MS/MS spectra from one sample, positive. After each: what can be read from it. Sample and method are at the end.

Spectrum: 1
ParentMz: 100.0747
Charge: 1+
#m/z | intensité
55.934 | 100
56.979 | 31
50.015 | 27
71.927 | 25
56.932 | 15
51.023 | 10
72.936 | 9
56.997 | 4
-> Best ion formula, uncertain: C5H10NO+. Much of the strong signal is not assigned to this ion. RT 0.8 min.

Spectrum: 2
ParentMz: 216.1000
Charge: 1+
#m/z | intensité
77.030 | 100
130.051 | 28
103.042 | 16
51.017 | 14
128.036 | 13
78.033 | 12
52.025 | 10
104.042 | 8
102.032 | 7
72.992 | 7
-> Best ion formula, uncertain: C13H14NO2+. This scan alone may not settle the call. Much of the strong signal is not assigned to this ion. RT 0.8 min.

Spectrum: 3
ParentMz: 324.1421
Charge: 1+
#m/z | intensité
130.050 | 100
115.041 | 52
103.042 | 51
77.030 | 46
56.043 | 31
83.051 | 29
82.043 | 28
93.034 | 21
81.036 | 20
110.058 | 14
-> By mass alone: 130.050 C5H8NO3+. RT 0.8 min.

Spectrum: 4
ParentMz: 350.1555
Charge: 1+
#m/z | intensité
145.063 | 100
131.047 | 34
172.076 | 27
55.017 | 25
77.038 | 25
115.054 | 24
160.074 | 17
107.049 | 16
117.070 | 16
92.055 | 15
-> By mass alone: 117.070 C9H9+, 55.017 C3H3O+. RT 0.9 min.

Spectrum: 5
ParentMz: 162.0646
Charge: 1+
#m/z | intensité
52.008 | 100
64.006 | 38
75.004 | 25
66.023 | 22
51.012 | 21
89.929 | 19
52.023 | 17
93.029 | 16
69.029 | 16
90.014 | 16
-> The ion is C8H8N3O+. This scan alone may not settle the call. Much of the strong signal is not assigned to this ion. RT 0.9 min.

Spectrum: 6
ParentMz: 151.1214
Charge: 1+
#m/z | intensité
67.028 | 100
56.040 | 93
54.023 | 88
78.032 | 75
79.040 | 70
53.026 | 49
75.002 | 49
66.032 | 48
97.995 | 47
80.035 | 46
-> Best ion formula, uncertain: C9H15N2+. This scan alone may not settle the call. Much of the strong signal is not assigned to this ion. RT 0.9 min.

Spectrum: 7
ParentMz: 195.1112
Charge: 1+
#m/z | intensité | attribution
89.037 | 100 | C7H5+
54.034 | 96 | C3H4N+
70.064 | 92 | C4H8N+
98.058 | 67 | 
51.023 | 67 | C4H3+
55.053 | 48 | C4H7+
94.066 | 33 | C6H8N+
104.046 | 28 | 
148.091 | 25 | 
69.052 | 23 | 
-> Best ion formula, uncertain: C10H15N2O2+. This scan alone may not settle the call. (p = 0.75). RT 0.9 min.

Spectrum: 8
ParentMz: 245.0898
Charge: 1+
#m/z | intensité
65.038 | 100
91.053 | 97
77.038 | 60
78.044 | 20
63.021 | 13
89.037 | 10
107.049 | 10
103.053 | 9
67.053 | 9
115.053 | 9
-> Formula candidates: C13H13N2O3+ (score 0.48, explains 74%). RT 0.9 min.

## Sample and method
Source: Antarctic bacteria
Mass spectrometer: Agilent QTOF
This injection: treatment: lipopolysaccharide (LPS); medium: IMA
Dataset: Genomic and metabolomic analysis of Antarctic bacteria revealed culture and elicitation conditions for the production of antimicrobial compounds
